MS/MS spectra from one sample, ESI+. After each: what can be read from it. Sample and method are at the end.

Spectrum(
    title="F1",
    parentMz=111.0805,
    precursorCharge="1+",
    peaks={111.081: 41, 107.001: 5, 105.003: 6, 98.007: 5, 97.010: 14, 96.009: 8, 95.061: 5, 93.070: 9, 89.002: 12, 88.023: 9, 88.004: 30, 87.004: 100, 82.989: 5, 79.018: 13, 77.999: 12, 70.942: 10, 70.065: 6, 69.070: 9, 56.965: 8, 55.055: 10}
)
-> Ion formula C7H11O+; adduct and structure open. Possibly formed in the source. Much of the strong signal is not assigned to this ion. RT 2.4 min.

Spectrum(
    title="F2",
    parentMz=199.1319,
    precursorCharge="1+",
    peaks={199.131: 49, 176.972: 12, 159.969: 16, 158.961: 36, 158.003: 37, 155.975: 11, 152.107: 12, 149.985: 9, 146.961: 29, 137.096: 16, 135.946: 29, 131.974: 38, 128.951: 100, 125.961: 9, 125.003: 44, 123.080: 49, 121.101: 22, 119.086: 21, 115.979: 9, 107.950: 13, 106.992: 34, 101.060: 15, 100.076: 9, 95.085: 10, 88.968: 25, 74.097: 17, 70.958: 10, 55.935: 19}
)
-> Ion formula probably C11H19O3+. Much of the strong signal is not assigned to this ion. RT 2.4 min.

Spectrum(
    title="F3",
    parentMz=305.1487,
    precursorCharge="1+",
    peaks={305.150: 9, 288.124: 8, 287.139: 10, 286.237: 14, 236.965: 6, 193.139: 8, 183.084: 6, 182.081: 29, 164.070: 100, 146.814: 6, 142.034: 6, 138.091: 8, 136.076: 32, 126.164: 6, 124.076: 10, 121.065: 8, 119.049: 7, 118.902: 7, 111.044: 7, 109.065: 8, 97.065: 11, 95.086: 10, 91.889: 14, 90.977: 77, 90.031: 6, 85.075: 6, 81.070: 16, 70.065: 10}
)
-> Ion formula probably C16H21N2O4+. A better scan would help confirm this. RT 2.7 min.
Annotated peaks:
70.065 C4H8N+
81.070 C6H9+
85.075 C4H9N2+
95.086 C7H11+
97.065 C6H9O+
109.065 C7H9O+
111.044 C6H7O2+
119.049 C8H7O+
121.065 C8H9O+
124.076 C7H10NO+
136.076 C8H10NO+
138.091 C8H12NO+
164.070 C9H10NO2+
182.081 C9H12NO3+
287.139 C16H19N2O3+
288.124 C16H18NO4+
305.150 precursor

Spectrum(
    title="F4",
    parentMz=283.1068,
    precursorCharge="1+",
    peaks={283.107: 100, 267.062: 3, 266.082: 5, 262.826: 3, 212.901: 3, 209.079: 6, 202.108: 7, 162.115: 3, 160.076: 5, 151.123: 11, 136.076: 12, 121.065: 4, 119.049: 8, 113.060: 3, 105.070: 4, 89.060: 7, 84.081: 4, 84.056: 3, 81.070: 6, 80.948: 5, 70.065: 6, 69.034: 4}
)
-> Candidate ion formulas, none certain: C16H15N2O3+, score 0.56. The first would be C16H14N2O3 as [M+H]+. Under C16H15N2O3+: fragments: 266.082 C16H12NO3+, 160.076 C10H10NO+, 136.076 C8H10NO+, 121.065 C8H9O+, 119.049 C8H7O+, 113.060 C6H9O2+, 105.070 C8H9+, 81.070 C6H9+, 70.065 C4H8N+, 69.034 C4H5O+. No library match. RT 2.5 min.

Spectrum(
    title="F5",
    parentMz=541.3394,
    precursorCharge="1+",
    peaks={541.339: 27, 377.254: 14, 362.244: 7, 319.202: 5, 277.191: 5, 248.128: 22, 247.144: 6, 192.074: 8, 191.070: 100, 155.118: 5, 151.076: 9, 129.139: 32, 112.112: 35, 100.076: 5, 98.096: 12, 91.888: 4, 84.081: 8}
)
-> Likely formula C30H44N4O5 ([M+H]+, ion C30H45N4O5+). RT 2.4 min.
Annotated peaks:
84.081 C5H10N+
98.096 C6H12N+
100.076 C5H10NO+
112.112 C7H14N+
129.139 C7H17N2+
151.076 C9H11O2+
155.118 C8H15N2O+
191.070 C11H11O3+
247.144 C14H19N2O2+
248.128 C14H18NO3+
277.191 C16H25N2O2+
319.202 C18H27N2O3+
362.244 C20H32N3O3+
377.254 C20H33N4O3+
541.339 precursor

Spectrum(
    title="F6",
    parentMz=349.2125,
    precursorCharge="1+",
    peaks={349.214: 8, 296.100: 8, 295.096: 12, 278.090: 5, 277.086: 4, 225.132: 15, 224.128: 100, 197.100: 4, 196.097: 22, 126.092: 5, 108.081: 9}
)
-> Small ions: 126.092 C7H12NO+, 108.081 C7H10N+. Candidate ion formulas, none certain: C19H29N2O4+, score 0.14. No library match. RT 3.0 min.

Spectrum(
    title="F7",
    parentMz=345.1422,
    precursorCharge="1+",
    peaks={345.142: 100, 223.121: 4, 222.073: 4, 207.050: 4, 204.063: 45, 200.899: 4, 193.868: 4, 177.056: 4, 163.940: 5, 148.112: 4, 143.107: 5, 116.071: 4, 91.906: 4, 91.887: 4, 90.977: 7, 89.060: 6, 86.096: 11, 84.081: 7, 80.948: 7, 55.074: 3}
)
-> Likely formula C16H22N2O5 ([M+Na]+, ion C16H22N2NaO5+). Another ion of the same compound would help confirm this. RT 2.7 min.
Annotated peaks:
84.081 C5H10N+
86.096 C5H12N+
89.060 C4H9O2+
116.071 C5H10NO2+
143.107 C8H15O2+
148.112 C10H14N+
204.063 C9H11NNaO3+
222.073 C9H13NNaO4+
223.121 C13H16N2Na+
345.142 precursor

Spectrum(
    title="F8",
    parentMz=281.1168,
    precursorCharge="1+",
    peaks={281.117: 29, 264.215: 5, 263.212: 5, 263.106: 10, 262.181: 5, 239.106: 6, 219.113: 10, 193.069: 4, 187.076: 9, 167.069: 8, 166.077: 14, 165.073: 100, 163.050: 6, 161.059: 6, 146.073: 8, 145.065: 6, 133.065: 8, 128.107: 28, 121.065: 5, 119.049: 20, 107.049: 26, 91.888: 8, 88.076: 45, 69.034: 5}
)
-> Ion formula probably C18H17O3+. RT 3.1 min.

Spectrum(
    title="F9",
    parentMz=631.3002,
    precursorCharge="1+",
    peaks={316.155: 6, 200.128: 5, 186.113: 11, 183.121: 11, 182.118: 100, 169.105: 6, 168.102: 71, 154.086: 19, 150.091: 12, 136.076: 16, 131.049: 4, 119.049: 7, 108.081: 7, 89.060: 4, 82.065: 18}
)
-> Small ions: 154.086 C8H12NO2+, 150.091 C9H12NO+, 136.076 C8H10NO+, 108.081 C7H10N+, 82.065 C5H8N+. Commonly read as 136.076 (tyrosine immonium), though other structures fit. Formula: undetermined. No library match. RT 3.2 min.

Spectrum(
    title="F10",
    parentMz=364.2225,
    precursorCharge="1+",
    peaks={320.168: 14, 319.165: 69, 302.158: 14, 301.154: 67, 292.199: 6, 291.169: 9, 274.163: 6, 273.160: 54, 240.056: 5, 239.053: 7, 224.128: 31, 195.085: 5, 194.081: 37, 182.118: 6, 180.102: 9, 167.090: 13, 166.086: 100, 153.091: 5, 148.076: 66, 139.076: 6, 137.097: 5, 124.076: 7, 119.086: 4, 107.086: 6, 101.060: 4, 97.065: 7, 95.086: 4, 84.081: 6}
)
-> Neutral losses: C2H7N to 319.165, C3H9NO2 to 273.160. Candidate ion formulas, none certain: C19H30N3O4+, score 0.53. The first would be C19H29N3O4 as [M+H]+. Under C19H30N3O4+: assigned ions: 319.165 C17H23N2O4+, 301.154 C17H21N2O3+, 273.160 C16H21N2O2+, 224.128 C12H18NO3+, 194.081 C10H12NO3+, 182.118 C10H16NO2+, 180.102 C10H14NO2+, 166.086 C9H12NO2+, 153.091 C9H13O2+, 148.076 C9H10NO+, 139.076 C8H11O2+, 137.097 C9H13O+, 124.076 C7H10NO+, 119.086 C9H11+, 107.086 C8H11+, 101.060 C5H9O2+, 97.065 C6H9O+, 95.086 C7H11+, 84.081 C5H10N+. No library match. RT 3.2 min.

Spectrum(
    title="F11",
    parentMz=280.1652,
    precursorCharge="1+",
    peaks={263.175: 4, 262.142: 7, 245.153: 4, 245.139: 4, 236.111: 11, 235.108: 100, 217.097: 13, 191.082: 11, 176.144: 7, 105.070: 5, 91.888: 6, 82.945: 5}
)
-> Ion formula probably C14H22N3O3+. RT 2.8 min.
Annotated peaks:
105.070 C8H9+
176.144 C12H18N+
191.082 C10H11N2O2+
217.097 C12H13N2O2+
235.108 C12H15N2O3+

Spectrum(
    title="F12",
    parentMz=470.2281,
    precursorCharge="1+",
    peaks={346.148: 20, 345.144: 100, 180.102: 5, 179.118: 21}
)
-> Ion formula probably C25H32N3O6+. Another ion of the same compound would help confirm this. RT 3.5 min.
Annotated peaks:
179.118 C10H15N2O+
180.102 C10H14NO2+
345.144 C18H21N2O5+

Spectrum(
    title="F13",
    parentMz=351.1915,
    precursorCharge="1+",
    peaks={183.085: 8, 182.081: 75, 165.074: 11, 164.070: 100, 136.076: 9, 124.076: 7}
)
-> Ion formula probably C18H27N2O5+. Another ion of the same compound would help confirm this. RT 3.1 min.
Annotated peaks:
124.076 C7H10NO+
136.076 C8H10NO+
164.070 C9H10NO2+
182.081 C9H12NO3+

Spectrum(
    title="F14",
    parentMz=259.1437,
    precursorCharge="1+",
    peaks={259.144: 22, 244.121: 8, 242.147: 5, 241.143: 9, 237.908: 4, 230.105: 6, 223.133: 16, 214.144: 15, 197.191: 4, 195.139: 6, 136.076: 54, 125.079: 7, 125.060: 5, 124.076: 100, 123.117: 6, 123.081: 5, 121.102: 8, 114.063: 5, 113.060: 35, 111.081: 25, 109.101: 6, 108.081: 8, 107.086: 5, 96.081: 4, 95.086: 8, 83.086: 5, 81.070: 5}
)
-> Likely formula C15H18N2O2 ([M+H]+, ion C15H19N2O2+). RT 3.4 min.
Annotated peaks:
81.070 C6H9+
83.086 C6H11+
95.086 C7H11+
96.081 C6H10N+
107.086 C8H11+
108.081 C7H10N+
109.101 C8H13+
111.081 C7H11O+
113.060 C6H9O2+
121.102 C9H13+
123.081 C8H11O+
123.117 C9H15+
124.076 C7H10NO+
125.060 C7H9O2+
136.076 C8H10NO+
259.144 precursor

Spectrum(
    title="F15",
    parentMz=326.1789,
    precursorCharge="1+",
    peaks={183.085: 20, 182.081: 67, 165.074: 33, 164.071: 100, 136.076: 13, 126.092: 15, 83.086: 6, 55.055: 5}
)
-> Small ions: 136.076 C8H10NO+, 126.092 C7H12NO+, 83.086 C6H11+, 55.055 C4H7+. Formula: undetermined. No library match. RT 2.7 min.

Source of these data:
Organism or sample type: Homo sapiens
Mass spectrometer: Q Exactive
Method: positive mode, Q Exactive
Material: stool
Clinical group: schizophrenia
Study: Schizophrenia and aging study
Tags: Metabolomics, Stool, LC/MS
Repository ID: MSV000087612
